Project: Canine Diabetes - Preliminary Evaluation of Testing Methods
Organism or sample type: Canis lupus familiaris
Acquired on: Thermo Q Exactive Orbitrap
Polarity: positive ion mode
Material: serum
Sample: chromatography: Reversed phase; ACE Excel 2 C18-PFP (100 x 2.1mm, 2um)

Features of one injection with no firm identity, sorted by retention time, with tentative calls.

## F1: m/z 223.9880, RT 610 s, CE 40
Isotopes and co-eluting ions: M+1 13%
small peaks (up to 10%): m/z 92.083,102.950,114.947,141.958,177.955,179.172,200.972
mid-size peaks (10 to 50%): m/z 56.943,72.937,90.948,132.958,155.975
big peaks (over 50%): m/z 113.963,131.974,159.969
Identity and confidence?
Reads as inorganic or metal-containing ion. Confidence 0.80.

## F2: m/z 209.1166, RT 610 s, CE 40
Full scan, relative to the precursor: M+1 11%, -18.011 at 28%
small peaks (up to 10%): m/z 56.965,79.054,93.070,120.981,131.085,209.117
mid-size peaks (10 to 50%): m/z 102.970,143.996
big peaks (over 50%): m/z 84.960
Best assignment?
Composition C12H17O3+; not identified further. A better scan would help confirm this. Some main peaks are unassigned, so the spectrum may be mixed.

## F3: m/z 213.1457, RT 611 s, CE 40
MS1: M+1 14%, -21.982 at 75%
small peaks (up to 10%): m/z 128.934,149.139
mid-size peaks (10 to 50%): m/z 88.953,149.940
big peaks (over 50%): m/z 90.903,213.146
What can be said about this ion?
Composition C10H22NaO3+; not identified further. This ion alone may not settle the call. Some main peaks are unassigned, so the spectrum may be mixed.

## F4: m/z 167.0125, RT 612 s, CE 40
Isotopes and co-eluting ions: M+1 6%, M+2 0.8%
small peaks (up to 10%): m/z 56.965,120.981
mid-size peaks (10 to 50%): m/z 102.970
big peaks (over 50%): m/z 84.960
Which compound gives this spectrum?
Reads as inorganic or metal-containing ion. Confidence 0.80.

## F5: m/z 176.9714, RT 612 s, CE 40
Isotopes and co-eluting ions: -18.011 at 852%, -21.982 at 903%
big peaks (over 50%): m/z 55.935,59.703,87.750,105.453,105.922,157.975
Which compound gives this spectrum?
Reads as inorganic or metal-containing ion. A better scan would help confirm this. Confidence 0.75.

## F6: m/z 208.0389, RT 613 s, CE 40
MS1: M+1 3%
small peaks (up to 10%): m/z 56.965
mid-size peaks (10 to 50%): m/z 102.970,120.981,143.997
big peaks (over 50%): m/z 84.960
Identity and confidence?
Reads as inorganic or metal-containing ion. Confidence 0.80.

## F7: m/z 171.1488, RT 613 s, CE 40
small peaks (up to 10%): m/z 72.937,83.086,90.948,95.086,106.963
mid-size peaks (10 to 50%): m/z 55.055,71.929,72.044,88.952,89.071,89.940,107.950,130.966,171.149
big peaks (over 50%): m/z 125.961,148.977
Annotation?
Tentative composition C9H19N2O+. Some main peaks are unassigned, so the spectrum may be mixed. The spectrum may be mixed.

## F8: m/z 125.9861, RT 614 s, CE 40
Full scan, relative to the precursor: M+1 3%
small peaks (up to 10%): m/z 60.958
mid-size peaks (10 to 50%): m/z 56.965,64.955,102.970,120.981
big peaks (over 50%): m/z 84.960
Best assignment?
Reads as inorganic or metal-containing ion. Confidence 0.80.

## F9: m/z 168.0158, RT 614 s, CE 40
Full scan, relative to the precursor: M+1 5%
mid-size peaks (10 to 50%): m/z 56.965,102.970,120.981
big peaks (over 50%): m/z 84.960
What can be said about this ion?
Reads as inorganic or metal-containing ion. Confidence 0.80.

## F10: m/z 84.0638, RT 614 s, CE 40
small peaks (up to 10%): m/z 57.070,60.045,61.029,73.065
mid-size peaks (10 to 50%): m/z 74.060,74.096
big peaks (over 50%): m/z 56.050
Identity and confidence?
Composition C4H7N2+; not identified further. What was isolated is the M+1 isotope of that ion. Confidence 0.98. The spectrum may be mixed.

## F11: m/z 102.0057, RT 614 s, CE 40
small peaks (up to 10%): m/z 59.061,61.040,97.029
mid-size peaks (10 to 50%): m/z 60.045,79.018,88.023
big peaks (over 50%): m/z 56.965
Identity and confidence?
Unassigned. The spectrum may be mixed.

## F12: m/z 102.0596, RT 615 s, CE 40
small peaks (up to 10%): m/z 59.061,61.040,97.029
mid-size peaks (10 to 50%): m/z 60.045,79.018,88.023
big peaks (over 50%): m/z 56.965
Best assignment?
Unknown. The spectrum may be mixed.

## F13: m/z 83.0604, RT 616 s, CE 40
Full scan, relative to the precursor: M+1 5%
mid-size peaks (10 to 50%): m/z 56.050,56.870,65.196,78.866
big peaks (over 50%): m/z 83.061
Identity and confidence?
Composition C4H7N2+; not identified further. A better scan would help confirm this.

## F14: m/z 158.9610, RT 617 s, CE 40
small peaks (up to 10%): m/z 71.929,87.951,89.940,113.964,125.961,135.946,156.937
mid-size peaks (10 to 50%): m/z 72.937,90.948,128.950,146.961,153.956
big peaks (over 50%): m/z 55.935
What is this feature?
Reads as inorganic or metal-containing ion. Confidence 0.80.

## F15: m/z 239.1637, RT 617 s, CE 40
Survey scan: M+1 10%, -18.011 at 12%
small peaks (up to 10%): m/z 66.024,225.940
mid-size peaks (10 to 50%): m/z 93.070 [C7H9+ loss of C7H14O3],121.101 [C9H13+ loss of C5H10O3],225.919
big peaks (over 50%): m/z 123.080 [C8H11O+ loss of C6H12O2]
Identity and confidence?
Tentative composition C14H23O3+. Confidence 0.88.
Ranked candidates for C14H22O3 [M+H]+: CCOC(=O)C1OC12CC1(C(C)C)CC1C2C, p=0.17; CC1(C)CC2C(C(=O)OC2(C)O)C2(C)CC2C1 (in silico), p=0.03; CCCC(OC(=O)CC)C1=C(C)C(=O)CC1C (in silico), p=0.03; something else, p=0.77

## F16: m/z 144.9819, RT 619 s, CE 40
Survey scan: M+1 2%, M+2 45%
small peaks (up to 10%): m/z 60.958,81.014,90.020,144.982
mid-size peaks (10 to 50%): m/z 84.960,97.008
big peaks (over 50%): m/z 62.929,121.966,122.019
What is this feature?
Reads as inorganic or metal-containing ion. Confidence 0.80.
